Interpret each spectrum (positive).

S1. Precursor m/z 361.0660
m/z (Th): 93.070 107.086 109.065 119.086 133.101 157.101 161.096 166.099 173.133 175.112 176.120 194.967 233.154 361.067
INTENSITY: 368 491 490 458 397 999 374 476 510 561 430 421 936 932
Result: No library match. Formula: undetermined. Fragments with one fitting formula: 157.101 C12H13+, 133.101 C10H13+, 119.086 C9H11+, 109.065 C7H9O+, 107.086 C8H11+, 93.070 C7H9+. Eluted at 376 s.

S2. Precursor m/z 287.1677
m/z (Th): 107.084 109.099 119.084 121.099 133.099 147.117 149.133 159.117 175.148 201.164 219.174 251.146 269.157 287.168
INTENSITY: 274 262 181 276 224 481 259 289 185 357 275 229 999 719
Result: Likely formula C15H26O3S ([M+H]+, ion C15H27O3S+). Estimated probability 0.88. Eluted at 376 s.
Peak assignments: 147.117 = C11H15+; 149.133 = C11H17+; 159.117 = C12H15+; 175.148 = C13H19+; 201.164 = C15H21+ (loss of H6O3S); 219.174 = C15H23O+ (loss of H4O2S); 251.146 = C15H23OS+ (loss of 2 H2O); 269.157 = C15H25O2S+ (loss of H2O); 287.168 = C15H27O3S+ precursor

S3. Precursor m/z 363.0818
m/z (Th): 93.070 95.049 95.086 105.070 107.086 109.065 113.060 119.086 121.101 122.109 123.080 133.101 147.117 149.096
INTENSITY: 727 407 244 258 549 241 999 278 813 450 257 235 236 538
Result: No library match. Ranked ion formulas (unconfirmed): C19H20ClO3S+ 0.25; C16H15N2O8+ 0.10. Fragments with one fitting formula: 149.096 C10H13O+, 147.117 C11H15+, 133.101 C10H13+, 119.086 C9H11+, 113.060 C6H9O2+, 109.065 C7H9O+, 107.086 C8H11+, 105.070 C8H9+, 95.086 C7H11+, 95.049 C6H7O+, 93.070 C7H9+. Eluted at 389 s.

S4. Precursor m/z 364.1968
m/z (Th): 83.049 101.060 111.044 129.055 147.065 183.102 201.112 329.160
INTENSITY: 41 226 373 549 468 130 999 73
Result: [M+NH4]+ of C16H26O8; a weak lead is 6-[4-(5-carboxypentanoyloxy)butoxy]-6-oxohexanoic acid, O=C(O)CCCCC(=O)OCCCCOC(=O)CCCCC(=O)O or something close to it. Class: Carboxylic acids and derivatives. Estimated probability 0.51. Eluted at 398 s.
Candidates for C16H26O8 [M+NH4]+, with the chance of each: 6-[4-(5-carboxypentanoyloxy)butoxy]-6-oxohexanoic acid, O=C(O)CCCCC(=O)OCCCCOC(=O)CCCCC(=O)O 0.41; 6-[3-(5-carboxypentanoyloxy)butoxy]-6-oxohexanoic acid, CC(CCOC(=O)CCCCC(=O)O)OC(=O)CCCCC(=O)O 0.15; none of these 0.44
Peak assignments: 83.049 = C5H7O+; 101.060 = C5H9O2+; 111.044 = C6H7O2+; 129.055 = C6H9O3+; 147.065 = C6H11O4+; 183.102 = C10H15O3+; 201.112 = C10H17O4+; 329.160 = C16H25O7+ (loss of H2O + NH3)

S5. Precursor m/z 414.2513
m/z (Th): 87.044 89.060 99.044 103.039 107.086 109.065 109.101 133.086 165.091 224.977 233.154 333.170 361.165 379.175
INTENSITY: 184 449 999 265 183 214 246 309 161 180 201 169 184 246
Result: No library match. Formula: undetermined. Fragments with one fitting formula: 165.091 C10H13O2+, 133.086 C6H13O3+, 109.101 C8H13+, 109.065 C7H9O+, 107.086 C8H11+, 103.039 C4H7O3+, 99.044 C5H7O2+, 89.060 C4H9O2+, 87.044 C4H7O2+. Possible markers: 133.086 (polyethylene glycol unit), 89.060 (polyethylene glycol unit). Eluted at 381 s.

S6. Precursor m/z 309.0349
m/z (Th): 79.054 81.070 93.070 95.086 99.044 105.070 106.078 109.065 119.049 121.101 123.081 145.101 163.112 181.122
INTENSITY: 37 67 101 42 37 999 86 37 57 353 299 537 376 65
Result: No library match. Formula: undetermined. Fragments with one fitting formula: 105.070 C8H9+, 93.070 C7H9+, 81.070 C6H9+. Eluted at 383 s.

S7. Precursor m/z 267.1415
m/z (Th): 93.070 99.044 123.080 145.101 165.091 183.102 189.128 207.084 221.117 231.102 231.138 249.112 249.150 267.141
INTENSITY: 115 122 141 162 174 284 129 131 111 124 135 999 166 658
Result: Best ion formula, uncertain: C15H23O2S+. The call may need more than this one scan. Estimated probability 0.53. Eluted at 395 s.
Peak assignments: 93.070 = C7H9+; 99.044 = C5H7O2+; 145.101 = C11H13+; 165.091 = C10H13O2+; 189.128 = C13H17O+ (loss of C2H6OS); 207.084 = C12H15OS+ (loss of C3H8O); 231.138 = C15H19O2+ (loss of H4S); 267.141 = C15H23O2S+ precursor

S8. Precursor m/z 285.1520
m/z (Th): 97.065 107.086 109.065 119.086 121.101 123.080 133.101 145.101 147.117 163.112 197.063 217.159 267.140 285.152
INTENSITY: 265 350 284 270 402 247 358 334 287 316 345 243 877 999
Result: Likely formula C15H24O3S ([M+H]+, ion C15H25O3S+). A better scan would help confirm this. Estimated probability 0.84. Eluted at 377 s.
Peak assignments: 97.065 = C6H9O+; 107.086 = C8H11+; 109.065 = C7H9O+; 119.086 = C9H11+; 133.101 = C10H13+; 145.101 = C11H13+; 147.117 = C11H15+; 163.112 = C11H15O+; 197.063 = C10H13O2S+ (loss of C5H12O); 217.159 = C15H21O+ (loss of H4O2S); 285.152 = C15H25O3S+ precursor

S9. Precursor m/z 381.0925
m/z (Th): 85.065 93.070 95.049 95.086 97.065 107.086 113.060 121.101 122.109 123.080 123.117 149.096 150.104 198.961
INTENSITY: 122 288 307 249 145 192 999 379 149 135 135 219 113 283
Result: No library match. Ranked ion formulas (unconfirmed): C16H17N2O9+ 0.76; C19H22ClO4S+ 0.12. The first would be C16H16N2O9 as [M+H]+. Assuming C16H17N2O9+: fragments: 149.096 C10H13O+, 113.060 C6H9O2+, 107.086 C8H11+, 97.065 C6H9O+, 95.086 C7H11+, 95.049 C6H7O+, 93.070 C7H9+, 85.065 C5H9O+. Eluted at 396 s.

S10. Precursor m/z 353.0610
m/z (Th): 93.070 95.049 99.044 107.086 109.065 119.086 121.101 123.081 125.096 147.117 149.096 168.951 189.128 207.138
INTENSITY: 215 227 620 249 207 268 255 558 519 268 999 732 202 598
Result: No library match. Formula: undetermined. Fragments with one fitting formula: 149.096 C10H13O+, 147.117 C11H15+, 125.096 C8H13O+, 119.086 C9H11+, 109.065 C7H9O+, 107.086 C8H11+, 99.044 C5H7O2+, 95.049 C6H7O+, 93.070 C7H9+. Eluted at 388 s.

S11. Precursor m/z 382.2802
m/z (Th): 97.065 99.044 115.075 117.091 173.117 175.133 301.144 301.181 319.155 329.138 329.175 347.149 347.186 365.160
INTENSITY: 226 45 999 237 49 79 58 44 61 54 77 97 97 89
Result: Likely formula C18H36O7 ([M+NH4]+, ion C18H40NO7+). Estimated probability 0.90. Eluted at 393 s.
Candidates for C18H36O7 [M+NH4]+, with the chance of each: CC(O)COC(C)COC(C)COC(C)COC(C)COCC1CO1 (in silico) 0.07; CC(O)COC(C)COCC(C)OCC(C)OCC1COC(C)(C)O1 0.04; CC(=O)COCC(C)OCC(C)OCC(C)OCC(C)OCC(C)O (in silico) 0.03; none of these 0.86
Peak assignments: 97.065 = C6H9O+; 99.044 = C5H7O2+; 115.075 = C6H11O2+; 117.091 = C6H13O2+; 173.117 = C9H17O3+; 175.133 = C9H19O3+

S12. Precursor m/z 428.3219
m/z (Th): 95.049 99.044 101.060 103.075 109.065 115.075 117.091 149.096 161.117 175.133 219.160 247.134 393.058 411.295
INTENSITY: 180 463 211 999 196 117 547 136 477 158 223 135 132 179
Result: Best ion formula, uncertain: C20H46NO8+. Estimated probability 0.59. Eluted at 389 s.
Peak assignments: 95.049 = C6H7O+; 99.044 = C5H7O2+; 101.060 = C5H9O2+; 103.075 = C5H11O2+; 109.065 = C7H9O+; 115.075 = C6H11O2+; 117.091 = C6H13O2+; 149.096 = C10H13O+; 161.117 = C8H17O3+; 175.133 = C9H19O3+; 219.160 = C11H23O4+; 411.295 = C20H43O8+ (loss of NH3)

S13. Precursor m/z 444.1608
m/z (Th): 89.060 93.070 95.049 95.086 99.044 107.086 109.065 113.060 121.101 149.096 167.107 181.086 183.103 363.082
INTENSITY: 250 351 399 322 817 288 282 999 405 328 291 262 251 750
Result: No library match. Ranked ion formulas (unconfirmed): C27H23FNO4+ 0.55; C18H26N3O10+ 0.08. Assuming C27H23FNO4+: fragments: 363.082 C25H12FO2+, 181.086 C10H13O3+, 167.107 C10H15O2+, 149.096 C10H13O+, 113.060 C6H9O2+, 109.065 C7H9O+, 107.086 C8H11+, 99.044 C5H7O2+, 95.086 C7H11+, 95.049 C6H7O+, 93.070 C7H9+. Eluted at 397 s.

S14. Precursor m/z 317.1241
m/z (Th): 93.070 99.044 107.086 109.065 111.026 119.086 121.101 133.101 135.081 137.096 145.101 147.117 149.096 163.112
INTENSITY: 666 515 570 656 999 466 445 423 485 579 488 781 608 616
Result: Best ion formula, uncertain: C15H25O3S2+. Estimated probability 0.56. Eluted at 391 s.
Peak assignments: 93.070 = C7H9+; 99.044 = C5H7O2+; 107.086 = C8H11+; 109.065 = C7H9O+; 111.026 = C6H7S+; 119.086 = C9H11+; 133.101 = C10H13+; 135.081 = C9H11O+; 137.096 = C9H13O+; 145.101 = C11H13+; 147.117 = C11H15+; 149.096 = C10H13O+; 163.112 = C11H15O+

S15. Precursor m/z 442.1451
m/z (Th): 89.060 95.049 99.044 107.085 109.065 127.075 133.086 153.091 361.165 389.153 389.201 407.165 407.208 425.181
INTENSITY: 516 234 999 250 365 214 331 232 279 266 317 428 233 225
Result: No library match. Formula: undetermined. Fragments with one fitting formula: 153.091 C9H13O2+, 133.086 C6H13O3+, 127.075 C7H11O2+, 109.065 C7H9O+, 107.085 C8H11+, 99.044 C5H7O2+, 95.049 C6H7O+, 89.060 C4H9O2+. Possible markers: 133.086 (polyethylene glycol unit), 89.060 (polyethylene glycol unit). Eluted at 377 s.

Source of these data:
Source given for the study: environmental samples
Mass spectrometer: Q Exactive
Study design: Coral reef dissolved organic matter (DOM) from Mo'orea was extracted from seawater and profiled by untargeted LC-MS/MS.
Method: Q Exactive LC-MS/MS, PPL extract
Setting: coral reef, Mo'orea
Material: seawater DOM (PPL extract)
Dataset: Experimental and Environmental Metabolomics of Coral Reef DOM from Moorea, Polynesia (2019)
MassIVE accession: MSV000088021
